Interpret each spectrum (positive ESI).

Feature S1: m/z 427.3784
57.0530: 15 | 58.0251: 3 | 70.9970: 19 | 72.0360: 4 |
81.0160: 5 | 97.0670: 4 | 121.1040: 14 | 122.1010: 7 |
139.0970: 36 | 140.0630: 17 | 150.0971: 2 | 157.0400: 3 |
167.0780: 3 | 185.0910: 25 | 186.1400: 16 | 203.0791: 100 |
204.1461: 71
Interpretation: Ion formula C26H51O4+; adduct and structure open. A better scan would help confirm this. Some main peaks are unassigned, so the spectrum may be mixed. RT 3580 s.

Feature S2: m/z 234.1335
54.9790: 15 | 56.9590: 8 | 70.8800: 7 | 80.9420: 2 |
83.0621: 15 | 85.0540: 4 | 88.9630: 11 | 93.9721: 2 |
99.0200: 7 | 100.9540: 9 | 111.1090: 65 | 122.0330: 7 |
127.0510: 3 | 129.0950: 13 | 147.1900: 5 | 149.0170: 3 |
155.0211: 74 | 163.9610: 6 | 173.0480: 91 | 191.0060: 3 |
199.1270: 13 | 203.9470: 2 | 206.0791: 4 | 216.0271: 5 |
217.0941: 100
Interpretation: Ion formula probably C10H20NO5+. Some main peaks are unassigned, so the spectrum may be mixed. RT 3581 s.

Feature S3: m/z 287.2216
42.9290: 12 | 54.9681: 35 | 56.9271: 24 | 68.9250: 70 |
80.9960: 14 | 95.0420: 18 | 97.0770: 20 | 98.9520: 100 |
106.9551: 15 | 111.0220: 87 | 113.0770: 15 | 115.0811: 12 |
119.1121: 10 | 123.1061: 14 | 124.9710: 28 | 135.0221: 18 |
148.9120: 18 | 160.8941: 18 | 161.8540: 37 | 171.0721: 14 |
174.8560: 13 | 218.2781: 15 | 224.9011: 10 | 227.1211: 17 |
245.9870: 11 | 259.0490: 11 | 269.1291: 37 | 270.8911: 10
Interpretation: Ion formula probably C16H31O4+. Some main peaks are unassigned, so the spectrum may be mixed. RT 3580 s.

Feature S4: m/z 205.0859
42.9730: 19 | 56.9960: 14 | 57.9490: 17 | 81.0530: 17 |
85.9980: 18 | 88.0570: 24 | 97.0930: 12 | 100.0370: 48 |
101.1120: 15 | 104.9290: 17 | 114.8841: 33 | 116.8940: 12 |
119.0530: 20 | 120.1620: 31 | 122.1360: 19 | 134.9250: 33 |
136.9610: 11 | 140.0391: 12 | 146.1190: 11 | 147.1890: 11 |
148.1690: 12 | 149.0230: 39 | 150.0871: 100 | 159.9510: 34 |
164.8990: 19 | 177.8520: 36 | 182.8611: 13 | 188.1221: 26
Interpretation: Ion formula probably C12H13O3+. A better scan would help confirm this. Some main peaks are unassigned, so the spectrum may be mixed. RT 3580 s.

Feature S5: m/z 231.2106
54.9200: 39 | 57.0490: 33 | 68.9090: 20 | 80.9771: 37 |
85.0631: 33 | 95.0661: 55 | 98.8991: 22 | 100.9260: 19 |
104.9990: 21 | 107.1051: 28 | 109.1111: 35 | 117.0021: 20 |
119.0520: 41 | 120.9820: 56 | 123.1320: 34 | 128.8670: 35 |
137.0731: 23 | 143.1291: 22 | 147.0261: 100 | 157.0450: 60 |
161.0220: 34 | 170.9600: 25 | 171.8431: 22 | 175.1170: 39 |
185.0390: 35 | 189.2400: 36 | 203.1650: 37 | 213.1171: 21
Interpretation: Formula: undetermined. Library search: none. RT 3582 s.

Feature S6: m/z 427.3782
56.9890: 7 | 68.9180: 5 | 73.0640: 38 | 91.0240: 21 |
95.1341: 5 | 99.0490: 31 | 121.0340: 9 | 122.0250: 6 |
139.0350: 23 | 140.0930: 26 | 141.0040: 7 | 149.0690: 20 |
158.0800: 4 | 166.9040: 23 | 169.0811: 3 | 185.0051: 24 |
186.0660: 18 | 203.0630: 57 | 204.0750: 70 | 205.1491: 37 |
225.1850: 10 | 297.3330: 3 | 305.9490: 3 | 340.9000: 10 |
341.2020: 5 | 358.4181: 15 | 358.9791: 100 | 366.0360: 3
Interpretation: Ion formula probably C26H51O4+. Some main peaks are unassigned, so the spectrum may be mixed. RT 3581 s.

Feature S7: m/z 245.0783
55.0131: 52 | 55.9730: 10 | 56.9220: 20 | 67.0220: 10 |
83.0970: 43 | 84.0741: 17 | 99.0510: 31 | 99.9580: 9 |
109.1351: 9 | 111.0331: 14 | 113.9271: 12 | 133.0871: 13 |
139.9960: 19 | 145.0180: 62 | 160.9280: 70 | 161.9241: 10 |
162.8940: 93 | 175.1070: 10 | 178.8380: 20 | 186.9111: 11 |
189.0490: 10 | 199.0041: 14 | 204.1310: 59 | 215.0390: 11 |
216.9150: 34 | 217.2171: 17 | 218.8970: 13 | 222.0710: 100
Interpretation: Ion formula probably C12H14NaO4+. Some main peaks are unassigned, so the spectrum may be mixed. RT 3579 s.

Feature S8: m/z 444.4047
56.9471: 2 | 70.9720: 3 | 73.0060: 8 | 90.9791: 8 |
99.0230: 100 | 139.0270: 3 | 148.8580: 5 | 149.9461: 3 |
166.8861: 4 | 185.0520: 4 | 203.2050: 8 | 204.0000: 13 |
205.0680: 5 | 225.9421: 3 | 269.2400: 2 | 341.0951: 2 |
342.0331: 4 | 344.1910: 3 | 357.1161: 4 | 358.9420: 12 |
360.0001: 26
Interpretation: Ion formula probably C26H54NO4+. RT 3581 s.

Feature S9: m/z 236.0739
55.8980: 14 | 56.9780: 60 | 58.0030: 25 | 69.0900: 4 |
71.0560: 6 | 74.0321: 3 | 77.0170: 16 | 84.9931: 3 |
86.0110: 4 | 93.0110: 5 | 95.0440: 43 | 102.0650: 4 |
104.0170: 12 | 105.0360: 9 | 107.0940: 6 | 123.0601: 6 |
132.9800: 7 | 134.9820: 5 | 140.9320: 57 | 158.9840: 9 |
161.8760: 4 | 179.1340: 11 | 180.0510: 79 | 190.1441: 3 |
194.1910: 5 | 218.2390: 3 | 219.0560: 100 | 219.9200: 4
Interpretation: Ion formula probably C12H14NO2S+. A better scan would help confirm this. Some main peaks are unassigned, so the spectrum may be mixed. RT 3582 s.

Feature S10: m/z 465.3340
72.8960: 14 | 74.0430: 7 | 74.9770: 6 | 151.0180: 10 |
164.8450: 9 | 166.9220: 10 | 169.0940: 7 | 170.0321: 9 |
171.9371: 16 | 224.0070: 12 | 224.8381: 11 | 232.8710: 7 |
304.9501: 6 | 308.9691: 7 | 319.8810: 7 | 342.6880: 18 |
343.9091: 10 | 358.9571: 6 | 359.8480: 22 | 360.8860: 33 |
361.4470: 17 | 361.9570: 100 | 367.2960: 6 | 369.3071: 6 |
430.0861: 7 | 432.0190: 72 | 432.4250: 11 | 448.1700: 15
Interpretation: Ion formula probably C26H50KO4+. This ion alone may not settle the call. Some main peaks are unassigned, so the spectrum may be mixed. RT 3581 s.

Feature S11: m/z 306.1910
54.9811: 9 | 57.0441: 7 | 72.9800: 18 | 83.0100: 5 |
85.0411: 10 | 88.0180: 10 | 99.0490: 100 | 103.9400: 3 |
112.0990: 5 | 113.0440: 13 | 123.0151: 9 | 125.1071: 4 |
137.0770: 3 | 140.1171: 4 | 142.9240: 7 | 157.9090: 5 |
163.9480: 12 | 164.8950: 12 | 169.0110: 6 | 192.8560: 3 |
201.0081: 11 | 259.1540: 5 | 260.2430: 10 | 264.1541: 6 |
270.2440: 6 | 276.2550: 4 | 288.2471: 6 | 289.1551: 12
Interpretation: Ion formula probably C14H28NO6+. A better scan would help confirm this. Some main peaks are unassigned, so the spectrum may be mixed. RT 3582 s.

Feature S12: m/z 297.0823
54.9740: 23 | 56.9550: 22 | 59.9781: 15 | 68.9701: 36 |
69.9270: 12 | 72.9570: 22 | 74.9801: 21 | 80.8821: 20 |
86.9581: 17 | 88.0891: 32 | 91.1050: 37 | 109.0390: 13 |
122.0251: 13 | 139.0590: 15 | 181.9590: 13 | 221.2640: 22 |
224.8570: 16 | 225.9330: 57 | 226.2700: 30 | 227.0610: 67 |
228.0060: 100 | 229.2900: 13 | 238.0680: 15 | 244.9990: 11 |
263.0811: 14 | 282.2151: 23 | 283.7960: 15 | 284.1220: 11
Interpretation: Formula: undetermined. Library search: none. RT 3579 s.

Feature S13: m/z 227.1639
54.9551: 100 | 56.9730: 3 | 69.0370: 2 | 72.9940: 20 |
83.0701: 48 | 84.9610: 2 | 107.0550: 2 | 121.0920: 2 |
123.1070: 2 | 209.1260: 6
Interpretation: Ion formula C13H23O3+; adduct and structure open. A better scan would help confirm this. Some main peaks are unassigned, so the spectrum may be mixed. RT 3581 s.

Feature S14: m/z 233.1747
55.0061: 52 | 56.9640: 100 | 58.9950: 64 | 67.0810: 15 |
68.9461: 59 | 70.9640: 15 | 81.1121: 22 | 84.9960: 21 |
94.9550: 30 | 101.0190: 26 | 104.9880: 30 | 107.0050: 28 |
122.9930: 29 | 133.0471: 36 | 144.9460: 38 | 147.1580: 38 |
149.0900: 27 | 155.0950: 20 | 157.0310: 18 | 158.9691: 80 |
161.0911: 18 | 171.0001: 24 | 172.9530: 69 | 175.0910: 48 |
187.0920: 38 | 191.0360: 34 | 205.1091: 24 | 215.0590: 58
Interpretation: Ion formula probably C12H25O4+. A better scan would help confirm this. Some main peaks are unassigned, so the spectrum may be mixed. RT 3582 s.

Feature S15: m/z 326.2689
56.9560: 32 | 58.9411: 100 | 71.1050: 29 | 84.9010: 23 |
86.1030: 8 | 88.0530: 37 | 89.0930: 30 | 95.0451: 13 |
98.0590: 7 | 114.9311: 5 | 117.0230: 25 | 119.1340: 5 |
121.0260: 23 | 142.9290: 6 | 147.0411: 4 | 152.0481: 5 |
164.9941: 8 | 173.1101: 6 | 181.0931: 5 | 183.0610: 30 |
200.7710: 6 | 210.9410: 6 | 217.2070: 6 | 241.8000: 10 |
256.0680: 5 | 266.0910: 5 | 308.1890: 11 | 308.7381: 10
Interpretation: Ion formula probably C19H36NO3+. Some main peaks are unassigned, so the spectrum may be mixed. RT 3583 s.

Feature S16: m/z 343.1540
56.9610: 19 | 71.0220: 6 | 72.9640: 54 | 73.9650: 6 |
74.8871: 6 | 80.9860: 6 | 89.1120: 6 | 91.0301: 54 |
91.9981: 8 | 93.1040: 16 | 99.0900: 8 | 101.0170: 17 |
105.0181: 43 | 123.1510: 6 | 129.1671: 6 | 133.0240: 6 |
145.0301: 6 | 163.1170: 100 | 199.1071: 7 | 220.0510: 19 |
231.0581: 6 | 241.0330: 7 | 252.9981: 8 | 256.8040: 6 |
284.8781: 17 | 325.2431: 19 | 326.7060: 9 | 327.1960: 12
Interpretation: Ion formula probably C20H23O5+. A better scan would help confirm this. Some main peaks are unassigned, so the spectrum may be mixed. RT 3580 s.

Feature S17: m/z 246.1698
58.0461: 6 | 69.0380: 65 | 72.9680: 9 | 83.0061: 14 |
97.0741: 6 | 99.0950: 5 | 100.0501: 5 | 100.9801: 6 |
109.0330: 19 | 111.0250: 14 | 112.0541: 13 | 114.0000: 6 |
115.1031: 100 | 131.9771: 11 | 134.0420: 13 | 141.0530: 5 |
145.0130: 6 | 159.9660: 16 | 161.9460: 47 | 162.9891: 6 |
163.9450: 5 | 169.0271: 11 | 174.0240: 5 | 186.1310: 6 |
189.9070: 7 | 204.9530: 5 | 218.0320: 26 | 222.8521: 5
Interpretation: Ion formula probably C12H24NO4+. Some main peaks are unassigned, so the spectrum may be mixed. RT 3582 s.

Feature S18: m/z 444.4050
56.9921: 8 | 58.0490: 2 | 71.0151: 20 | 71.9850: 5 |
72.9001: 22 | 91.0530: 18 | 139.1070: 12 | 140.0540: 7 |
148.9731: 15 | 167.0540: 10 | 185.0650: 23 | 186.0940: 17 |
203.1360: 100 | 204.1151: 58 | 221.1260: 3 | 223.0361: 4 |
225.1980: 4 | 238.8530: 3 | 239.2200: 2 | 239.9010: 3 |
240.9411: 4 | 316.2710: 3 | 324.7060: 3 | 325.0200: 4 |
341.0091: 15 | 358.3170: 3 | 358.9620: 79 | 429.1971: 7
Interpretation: Ion formula probably C26H54NO4+. A better scan would help confirm this. Some main peaks are unassigned, so the spectrum may be mixed. RT 3580 s.

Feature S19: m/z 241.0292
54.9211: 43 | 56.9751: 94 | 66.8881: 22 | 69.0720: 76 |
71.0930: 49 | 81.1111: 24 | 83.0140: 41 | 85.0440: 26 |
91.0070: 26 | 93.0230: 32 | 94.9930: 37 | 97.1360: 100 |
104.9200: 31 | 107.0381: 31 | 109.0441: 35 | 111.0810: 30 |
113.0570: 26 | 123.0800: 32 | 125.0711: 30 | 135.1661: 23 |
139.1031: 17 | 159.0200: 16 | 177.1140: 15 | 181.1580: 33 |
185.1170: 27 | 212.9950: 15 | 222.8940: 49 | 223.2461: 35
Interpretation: Ion formula probably C12H10NaO2S+. This ion alone may not settle the call. Some main peaks are unassigned, so the spectrum may be mixed. RT 3582 s.

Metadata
Sample origin: Homo sapiens
MS platform: Orbitrap Eclipse
Method: MS/MS in quadrupole linear ion trap
Material: plasma (NIST SRM 1950 reference material)
Title: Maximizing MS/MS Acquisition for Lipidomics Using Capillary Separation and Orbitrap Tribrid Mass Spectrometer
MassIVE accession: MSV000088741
